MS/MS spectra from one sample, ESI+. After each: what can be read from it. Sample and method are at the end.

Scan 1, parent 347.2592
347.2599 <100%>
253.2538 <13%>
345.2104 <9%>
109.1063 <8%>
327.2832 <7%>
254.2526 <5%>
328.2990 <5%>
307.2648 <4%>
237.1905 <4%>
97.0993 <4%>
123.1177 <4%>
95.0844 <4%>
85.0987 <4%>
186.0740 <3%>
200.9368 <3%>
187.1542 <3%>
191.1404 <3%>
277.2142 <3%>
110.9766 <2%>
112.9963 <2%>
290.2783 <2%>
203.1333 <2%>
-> Tentative composition C22H35O3+. This scan alone may not settle the call. It comes off at 441 s.

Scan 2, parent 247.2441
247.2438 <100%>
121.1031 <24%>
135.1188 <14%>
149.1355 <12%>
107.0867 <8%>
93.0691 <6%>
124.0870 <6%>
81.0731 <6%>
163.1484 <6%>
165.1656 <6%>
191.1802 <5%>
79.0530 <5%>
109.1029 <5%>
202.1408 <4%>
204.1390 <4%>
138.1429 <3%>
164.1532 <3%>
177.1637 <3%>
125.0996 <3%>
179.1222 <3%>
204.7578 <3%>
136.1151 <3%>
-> Precursor loses C4H8 to 191.1802. Ion formula C18H31+; adduct and structure open. This scan alone may not settle the call. It comes off at 449 s.

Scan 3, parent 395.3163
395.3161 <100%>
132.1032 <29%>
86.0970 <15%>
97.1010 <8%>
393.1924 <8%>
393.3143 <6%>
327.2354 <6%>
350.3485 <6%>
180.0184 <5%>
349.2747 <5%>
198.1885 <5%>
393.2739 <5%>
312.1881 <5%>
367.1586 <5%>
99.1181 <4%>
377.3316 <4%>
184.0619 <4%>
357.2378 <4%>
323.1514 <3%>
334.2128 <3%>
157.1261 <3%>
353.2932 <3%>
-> Precursor loses C2H6O to 349.2747. Low-mass fragments fit 99.1181 C7H15+, 97.1010 C7H13+, 86.0970 C5H12N+. No confident formula. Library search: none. It comes off at 456 s.

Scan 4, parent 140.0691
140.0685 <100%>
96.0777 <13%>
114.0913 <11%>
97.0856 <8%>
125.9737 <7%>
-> Tentative composition C5H11NNaO2+. This scan alone may not settle the call. It comes off at 456 s.

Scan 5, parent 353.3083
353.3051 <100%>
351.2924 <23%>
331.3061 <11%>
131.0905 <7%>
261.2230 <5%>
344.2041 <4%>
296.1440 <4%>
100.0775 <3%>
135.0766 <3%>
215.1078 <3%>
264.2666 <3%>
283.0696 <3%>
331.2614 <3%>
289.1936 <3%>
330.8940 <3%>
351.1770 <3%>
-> Tentative composition C22H41O3+. This scan alone may not settle the call. It comes off at 458 s.

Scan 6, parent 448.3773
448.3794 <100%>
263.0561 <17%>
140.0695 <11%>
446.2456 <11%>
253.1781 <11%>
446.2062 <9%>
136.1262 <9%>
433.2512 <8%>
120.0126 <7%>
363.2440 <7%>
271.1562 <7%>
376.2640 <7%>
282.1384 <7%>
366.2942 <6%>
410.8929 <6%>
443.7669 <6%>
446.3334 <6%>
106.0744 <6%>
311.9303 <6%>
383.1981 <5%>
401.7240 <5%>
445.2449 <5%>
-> Tentative composition C28H50NO3+. This scan alone may not settle the call. It comes off at 463 s.

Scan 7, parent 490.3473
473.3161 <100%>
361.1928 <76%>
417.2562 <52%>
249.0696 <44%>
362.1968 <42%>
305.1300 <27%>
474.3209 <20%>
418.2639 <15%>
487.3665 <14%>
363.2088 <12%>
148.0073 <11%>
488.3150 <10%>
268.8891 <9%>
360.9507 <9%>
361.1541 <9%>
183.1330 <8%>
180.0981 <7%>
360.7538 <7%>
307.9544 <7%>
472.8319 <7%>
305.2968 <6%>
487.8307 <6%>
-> Ion formula C29H49NO3P+; adduct and structure open. Another ion of the same compound would help confirm this. Estimated probability 0.94. It comes off at 494 s.

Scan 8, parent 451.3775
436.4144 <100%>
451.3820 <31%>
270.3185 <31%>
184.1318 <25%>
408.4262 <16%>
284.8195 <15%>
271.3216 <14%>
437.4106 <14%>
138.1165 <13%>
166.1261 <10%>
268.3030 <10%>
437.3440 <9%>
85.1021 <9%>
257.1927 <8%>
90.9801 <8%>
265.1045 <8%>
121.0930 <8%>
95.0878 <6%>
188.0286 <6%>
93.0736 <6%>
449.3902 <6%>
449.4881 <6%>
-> Tentative composition C26H52NaO4+. Another ion of the same compound would help confirm this. Some main peaks are unassigned, so the spectrum may be mixed. It comes off at 495 s.

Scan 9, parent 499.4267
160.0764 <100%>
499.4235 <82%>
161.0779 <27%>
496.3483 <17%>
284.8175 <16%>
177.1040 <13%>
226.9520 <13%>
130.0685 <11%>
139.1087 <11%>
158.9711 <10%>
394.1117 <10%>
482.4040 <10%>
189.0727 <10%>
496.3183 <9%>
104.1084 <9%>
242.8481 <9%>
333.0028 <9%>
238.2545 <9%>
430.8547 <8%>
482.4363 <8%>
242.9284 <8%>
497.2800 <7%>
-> Low-mass fragments fit 104.1084 C5H14NO+. Tentative formulas, best first: C32H55N2O2+ (score 0.55, explains 31%). Top candidate: [M+H]+ of C32H54N2O2. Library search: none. It comes off at 510 s.

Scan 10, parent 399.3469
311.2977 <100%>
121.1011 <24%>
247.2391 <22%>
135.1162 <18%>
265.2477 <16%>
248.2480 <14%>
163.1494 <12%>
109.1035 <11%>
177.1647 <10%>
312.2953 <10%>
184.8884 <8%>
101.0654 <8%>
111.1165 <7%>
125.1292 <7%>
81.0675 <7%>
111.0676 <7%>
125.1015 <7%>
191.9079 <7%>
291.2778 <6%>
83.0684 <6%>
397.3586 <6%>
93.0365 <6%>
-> Tentative composition C24H47O4+. Estimated probability 0.56. It comes off at 518 s.

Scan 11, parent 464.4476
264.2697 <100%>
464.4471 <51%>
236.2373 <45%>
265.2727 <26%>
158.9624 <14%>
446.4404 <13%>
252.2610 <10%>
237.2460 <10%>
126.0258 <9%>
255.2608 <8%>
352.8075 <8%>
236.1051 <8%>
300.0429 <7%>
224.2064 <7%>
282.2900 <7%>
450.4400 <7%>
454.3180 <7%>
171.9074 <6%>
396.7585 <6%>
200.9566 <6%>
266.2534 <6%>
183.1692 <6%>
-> Tentative composition C30H58NO2+. Estimated probability 0.80. It comes off at 520 s.

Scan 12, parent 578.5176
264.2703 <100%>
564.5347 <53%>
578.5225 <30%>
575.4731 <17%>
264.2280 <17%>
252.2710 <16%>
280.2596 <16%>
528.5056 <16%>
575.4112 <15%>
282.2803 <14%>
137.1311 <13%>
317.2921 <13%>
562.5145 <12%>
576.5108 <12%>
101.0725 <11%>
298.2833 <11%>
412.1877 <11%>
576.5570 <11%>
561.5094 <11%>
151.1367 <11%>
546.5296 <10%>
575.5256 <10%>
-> Tentative composition C36H68NO4+. It comes off at 522 s.

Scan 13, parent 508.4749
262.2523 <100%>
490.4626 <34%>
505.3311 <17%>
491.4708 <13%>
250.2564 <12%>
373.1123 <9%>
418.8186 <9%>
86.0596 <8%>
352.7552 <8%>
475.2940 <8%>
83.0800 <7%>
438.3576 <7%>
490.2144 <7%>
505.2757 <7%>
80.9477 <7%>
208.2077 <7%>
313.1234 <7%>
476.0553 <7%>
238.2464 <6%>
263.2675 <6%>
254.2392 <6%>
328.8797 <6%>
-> Precursor loses H2O to 490.4626. Ion formula C32H62NO3+; adduct and structure open. It comes off at 525 s.

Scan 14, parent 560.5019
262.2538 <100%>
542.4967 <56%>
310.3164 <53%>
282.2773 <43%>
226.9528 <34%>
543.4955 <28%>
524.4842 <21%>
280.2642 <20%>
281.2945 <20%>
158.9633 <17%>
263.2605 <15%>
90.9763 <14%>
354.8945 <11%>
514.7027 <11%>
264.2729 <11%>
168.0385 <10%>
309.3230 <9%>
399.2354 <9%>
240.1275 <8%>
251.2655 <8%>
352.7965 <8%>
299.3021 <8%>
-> Tentative composition C34H67NNaO3+. Another ion of the same compound would help confirm this. It comes off at 539 s.

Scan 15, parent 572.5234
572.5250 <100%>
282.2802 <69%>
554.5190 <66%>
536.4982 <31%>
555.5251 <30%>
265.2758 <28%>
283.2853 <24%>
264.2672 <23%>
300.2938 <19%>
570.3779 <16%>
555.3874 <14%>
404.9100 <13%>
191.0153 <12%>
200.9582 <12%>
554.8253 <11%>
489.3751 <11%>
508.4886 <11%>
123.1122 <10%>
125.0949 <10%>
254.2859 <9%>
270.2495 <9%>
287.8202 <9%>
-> Ion formula C34H70NO5+; adduct and structure open. This scan alone may not settle the call. It comes off at 542 s.

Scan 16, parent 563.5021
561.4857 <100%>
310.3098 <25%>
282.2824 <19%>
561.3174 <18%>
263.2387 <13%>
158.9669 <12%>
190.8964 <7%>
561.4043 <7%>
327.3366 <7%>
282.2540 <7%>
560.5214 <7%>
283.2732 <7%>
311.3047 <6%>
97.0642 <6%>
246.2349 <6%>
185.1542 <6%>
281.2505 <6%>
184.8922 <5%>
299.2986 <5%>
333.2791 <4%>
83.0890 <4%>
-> Tentative composition C36H67O4+. This scan alone may not settle the call. It comes off at 547 s.

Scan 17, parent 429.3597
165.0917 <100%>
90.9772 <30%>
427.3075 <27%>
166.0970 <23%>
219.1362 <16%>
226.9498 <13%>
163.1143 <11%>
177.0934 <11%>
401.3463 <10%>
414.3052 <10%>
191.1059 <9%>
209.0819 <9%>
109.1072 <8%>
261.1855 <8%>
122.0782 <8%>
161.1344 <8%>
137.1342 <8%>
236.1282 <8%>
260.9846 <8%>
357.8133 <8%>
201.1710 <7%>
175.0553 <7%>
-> Low-mass fragments fit 161.1344 C12H17+, 137.1342 C10H17+. Tentative formulas, best first: C25H49O5+ (score 0.20, explains 29%). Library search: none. It comes off at 548 s.

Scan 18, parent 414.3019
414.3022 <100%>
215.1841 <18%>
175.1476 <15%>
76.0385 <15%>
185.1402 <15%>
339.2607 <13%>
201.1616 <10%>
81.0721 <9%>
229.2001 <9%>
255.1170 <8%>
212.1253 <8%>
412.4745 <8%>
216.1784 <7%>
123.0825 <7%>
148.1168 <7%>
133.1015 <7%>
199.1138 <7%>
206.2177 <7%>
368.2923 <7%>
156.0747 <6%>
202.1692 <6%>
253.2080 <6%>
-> Ion formula C26H40NO3+; adduct and structure open. This scan alone may not settle the call. It comes off at 570 s.

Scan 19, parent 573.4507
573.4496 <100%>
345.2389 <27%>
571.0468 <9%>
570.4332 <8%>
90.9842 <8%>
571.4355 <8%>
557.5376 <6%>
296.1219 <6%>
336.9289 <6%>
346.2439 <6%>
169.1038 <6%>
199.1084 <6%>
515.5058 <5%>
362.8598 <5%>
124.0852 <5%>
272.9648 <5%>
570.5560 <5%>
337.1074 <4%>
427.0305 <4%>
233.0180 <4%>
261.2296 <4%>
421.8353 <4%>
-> Tentative composition C34H62NaO5+. Another ion of the same compound would help confirm this. It comes off at 580 s.

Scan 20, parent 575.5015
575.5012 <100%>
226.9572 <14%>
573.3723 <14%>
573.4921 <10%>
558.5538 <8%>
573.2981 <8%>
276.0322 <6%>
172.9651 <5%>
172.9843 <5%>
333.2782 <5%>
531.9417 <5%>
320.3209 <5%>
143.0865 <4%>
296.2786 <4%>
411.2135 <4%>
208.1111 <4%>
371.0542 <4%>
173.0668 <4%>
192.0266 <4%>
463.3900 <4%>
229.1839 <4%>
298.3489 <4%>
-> Low-mass fragments fit 143.0865 C11H11+. No confident formula. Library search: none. It comes off at 591 s.

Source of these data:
Sample origin: Homo sapiens
MS platform: impact
Study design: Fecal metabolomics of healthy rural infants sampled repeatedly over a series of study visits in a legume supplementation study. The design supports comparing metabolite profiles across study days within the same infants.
Run details: method: C18 reverse phase, ESI positive, Maxis Impact HD; clinical group: healthy; time: day 12; material: feces; extract: ethanol-water (9:1)
Dataset: Malawi Legume Study
MassIVE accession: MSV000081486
